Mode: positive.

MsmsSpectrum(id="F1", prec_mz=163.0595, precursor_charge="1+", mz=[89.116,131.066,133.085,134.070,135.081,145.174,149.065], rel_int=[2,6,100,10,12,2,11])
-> Ion formula probably C6H11O5+. This scan alone may not settle the call. Some main peaks are unassigned, so the spectrum may be mixed. RT = 10.6 min

MsmsSpectrum(id="F2", prec_mz=314.2307, precursor_charge="1+", mz=[135.177,144.150,153.161,157.178,171.142,255.231,255.912,282.277,296.300,297.319], rel_int=[10,2,21,1,3,100,2,1,2,1], ann=["","","","","","C16H31O2+ (loss of CHNO2)","","","",""])
-> Ion formula probably C17H32NO4+. This scan alone may not settle the call. Confidence 0.63. RT = 10.7 min

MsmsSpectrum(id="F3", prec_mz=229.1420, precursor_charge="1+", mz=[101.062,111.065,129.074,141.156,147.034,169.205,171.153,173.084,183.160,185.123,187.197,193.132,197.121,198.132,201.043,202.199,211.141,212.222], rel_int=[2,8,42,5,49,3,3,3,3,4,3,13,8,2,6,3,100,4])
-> Ion formula probably C12H21O4+. This scan alone may not settle the call. Some main peaks are unassigned, so the spectrum may be mixed. RT = 10.7 min

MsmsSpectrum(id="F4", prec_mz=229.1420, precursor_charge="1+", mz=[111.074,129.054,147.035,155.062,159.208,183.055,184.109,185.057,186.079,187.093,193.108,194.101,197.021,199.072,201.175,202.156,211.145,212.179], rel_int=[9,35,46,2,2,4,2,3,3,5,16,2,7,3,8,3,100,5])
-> Ion formula probably C12H21O4+. This scan alone may not settle the call. Some main peaks are unassigned, so the spectrum may be mixed. RT = 10.7 min

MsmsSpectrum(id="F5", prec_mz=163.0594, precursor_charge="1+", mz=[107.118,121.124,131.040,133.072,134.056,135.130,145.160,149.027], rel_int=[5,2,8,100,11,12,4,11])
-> Ion formula probably C6H11O5+. This scan alone may not settle the call. Some main peaks are unassigned, so the spectrum may be mixed. RT = 10.7 min

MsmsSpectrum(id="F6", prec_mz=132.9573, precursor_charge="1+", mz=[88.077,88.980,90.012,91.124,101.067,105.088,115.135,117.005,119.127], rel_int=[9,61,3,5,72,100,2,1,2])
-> Likely inorganic or metal-containing ion. This scan alone may not settle the call. Confidence 0.60. RT = 10.7 min

MsmsSpectrum(id="F7", prec_mz=314.2307, precursor_charge="1+", mz=[135.160,144.115,153.143,157.051,171.159,255.233,296.336], rel_int=[12,3,22,1,2,100,1], ann=["","","","","","C16H31O2+ (loss of CHNO2)",""])
-> Ion formula probably C17H32NO4+. This scan alone may not settle the call. Confidence 0.56. RT = 10.7 min

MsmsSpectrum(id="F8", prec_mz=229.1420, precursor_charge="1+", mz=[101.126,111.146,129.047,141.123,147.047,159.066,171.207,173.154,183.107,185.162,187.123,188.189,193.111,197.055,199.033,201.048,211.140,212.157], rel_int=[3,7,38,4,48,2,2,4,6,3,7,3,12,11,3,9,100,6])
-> Ion formula probably C12H21O4+. This scan alone may not settle the call. Some main peaks are unassigned, so the spectrum may be mixed. RT = 10.7 min

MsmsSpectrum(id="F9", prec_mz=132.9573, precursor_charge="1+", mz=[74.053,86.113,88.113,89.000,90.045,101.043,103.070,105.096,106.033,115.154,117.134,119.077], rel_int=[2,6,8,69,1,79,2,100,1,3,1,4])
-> Likely inorganic or metal-containing ion. This scan alone may not settle the call. Confidence 0.54. RT = 10.7 min

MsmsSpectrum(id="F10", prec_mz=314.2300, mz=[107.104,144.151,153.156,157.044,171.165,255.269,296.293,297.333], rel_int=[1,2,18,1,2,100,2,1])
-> Ion formula probably C17H32NO4+. This scan alone may not settle the call. Some main peaks are unassigned, so the spectrum may be mixed. RT = 10.7 min

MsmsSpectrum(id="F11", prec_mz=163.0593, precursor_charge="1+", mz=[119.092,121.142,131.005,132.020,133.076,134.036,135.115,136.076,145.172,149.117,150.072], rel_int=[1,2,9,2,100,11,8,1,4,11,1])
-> Ion formula probably C6H11O5+. This scan alone may not settle the call. Some main peaks are unassigned, so the spectrum may be mixed. RT = 10.7 min

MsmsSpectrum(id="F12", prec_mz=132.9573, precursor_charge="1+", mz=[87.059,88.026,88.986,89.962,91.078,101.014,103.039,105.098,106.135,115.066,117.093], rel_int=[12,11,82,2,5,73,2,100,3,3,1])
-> Likely inorganic or metal-containing ion. This scan alone may not settle the call. Confidence 0.66. RT = 10.7 min

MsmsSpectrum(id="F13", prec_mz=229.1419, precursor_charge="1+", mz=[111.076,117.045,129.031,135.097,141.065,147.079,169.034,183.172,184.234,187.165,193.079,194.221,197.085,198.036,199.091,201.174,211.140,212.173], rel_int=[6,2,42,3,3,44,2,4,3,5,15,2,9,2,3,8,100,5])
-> Ion formula probably C12H21O4+. This scan alone may not settle the call. Some main peaks are unassigned, so the spectrum may be mixed. RT = 10.7 min

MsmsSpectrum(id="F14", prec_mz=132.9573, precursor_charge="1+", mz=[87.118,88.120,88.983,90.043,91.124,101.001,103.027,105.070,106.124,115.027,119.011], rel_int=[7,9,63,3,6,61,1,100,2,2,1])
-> Likely inorganic or metal-containing ion. This scan alone may not settle the call. Confidence 0.59. RT = 10.7 min

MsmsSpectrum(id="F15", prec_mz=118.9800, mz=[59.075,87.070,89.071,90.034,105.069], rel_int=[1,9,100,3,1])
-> Likely inorganic or metal-containing ion. This scan alone may not settle the call. Confidence 0.78. RT = 10.7 min

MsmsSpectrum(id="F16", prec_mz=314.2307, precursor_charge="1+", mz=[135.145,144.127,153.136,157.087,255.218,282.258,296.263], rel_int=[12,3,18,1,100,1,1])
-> Ion formula probably C17H32NO4+. This scan alone may not settle the call. Confidence 0.66. RT = 10.7 min

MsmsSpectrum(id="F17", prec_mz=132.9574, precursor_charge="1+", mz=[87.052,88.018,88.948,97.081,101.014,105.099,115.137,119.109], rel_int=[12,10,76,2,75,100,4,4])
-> Likely inorganic or metal-containing ion. This scan alone may not settle the call. Confidence 0.61. RT = 10.7 min

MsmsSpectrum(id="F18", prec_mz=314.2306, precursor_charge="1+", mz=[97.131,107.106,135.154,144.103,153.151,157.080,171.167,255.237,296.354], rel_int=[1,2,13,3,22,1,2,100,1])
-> Ion formula probably C17H32NO4+. This scan alone may not settle the call. Some main peaks are unassigned, so the spectrum may be mixed. RT = 10.7 min

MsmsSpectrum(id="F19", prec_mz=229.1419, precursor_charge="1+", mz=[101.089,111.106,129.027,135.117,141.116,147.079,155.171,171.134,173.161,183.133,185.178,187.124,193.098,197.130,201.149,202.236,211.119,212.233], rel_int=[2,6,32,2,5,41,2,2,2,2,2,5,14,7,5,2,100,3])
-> Ion formula probably C12H21O4+. This scan alone may not settle the call. Some main peaks are unassigned, so the spectrum may be mixed. RT = 10.7 min

MsmsSpectrum(id="F20", prec_mz=229.1420, precursor_charge="1+", mz=[71.041,88.063,111.037,117.140,129.038,141.177,147.061,155.059,173.196,185.012,187.103,193.136,197.132,199.041,201.097,202.054,211.134,213.065], rel_int=[2,2,5,2,37,3,38,2,2,3,5,10,7,2,10,2,100,2], ann=["","","","","","","","","","","","","","","","","C12H19O3+ (loss of H2O)",""])
-> Ion formula probably C12H21O4+. This scan alone may not settle the call. Confidence 0.83. RT = 10.7 min

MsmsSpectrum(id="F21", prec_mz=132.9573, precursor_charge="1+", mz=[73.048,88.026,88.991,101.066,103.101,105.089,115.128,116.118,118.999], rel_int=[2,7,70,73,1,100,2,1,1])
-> Likely inorganic or metal-containing ion. This scan alone may not settle the call. Confidence 0.65. RT = 10.7 min

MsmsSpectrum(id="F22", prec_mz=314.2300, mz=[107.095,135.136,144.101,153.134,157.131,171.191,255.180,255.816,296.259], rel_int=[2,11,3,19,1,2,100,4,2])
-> Ion formula probably C17H32NO4+. This scan alone may not settle the call. Some main peaks are unassigned, so the spectrum may be mixed. RT = 10.7 min

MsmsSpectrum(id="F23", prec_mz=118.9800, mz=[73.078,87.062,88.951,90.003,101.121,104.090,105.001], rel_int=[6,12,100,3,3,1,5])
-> Likely inorganic or metal-containing ion. This scan alone may not settle the call. Confidence 0.78. RT = 10.7 min

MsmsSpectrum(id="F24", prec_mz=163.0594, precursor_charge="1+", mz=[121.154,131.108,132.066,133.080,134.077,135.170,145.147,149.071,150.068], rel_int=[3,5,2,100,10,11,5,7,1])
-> Ion formula probably C6H11O5+. This scan alone may not settle the call. Some main peaks are unassigned, so the spectrum may be mixed. RT = 10.7 min

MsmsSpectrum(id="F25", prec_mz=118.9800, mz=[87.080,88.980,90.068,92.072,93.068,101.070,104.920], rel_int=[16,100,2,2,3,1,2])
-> Likely inorganic or metal-containing ion. This scan alone may not settle the call. Confidence 0.78. RT = 10.7 min

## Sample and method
Organism: Homo sapiens
Instrument: LTQ Orbitrap Velos (Thermo Scientific)
Material: maternal plasma
Study: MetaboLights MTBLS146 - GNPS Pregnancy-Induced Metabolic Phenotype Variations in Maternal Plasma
